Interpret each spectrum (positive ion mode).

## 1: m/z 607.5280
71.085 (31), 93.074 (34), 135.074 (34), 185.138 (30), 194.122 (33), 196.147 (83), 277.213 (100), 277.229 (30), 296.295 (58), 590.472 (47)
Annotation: By mass alone: 71.085 C5H11+. Formula: undetermined. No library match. It comes off at 7.7 min.

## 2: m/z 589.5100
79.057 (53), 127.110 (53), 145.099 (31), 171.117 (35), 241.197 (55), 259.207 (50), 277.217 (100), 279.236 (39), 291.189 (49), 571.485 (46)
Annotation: By mass alone: 171.117 C13H15+. Formula: undetermined. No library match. It comes off at 7.7 min.

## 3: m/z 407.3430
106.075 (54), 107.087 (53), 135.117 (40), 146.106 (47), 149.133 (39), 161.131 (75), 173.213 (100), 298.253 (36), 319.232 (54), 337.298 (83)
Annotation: By mass alone: 149.133 C11H17+, 135.117 C10H15+. Formula: undetermined. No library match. It comes off at 7.7 min.

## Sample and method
Sample origin: Lecanicillium psalliotae
Mass spectrometer: Xevo TQ MS
Medium: brown rice
Strain: H35
Dataset: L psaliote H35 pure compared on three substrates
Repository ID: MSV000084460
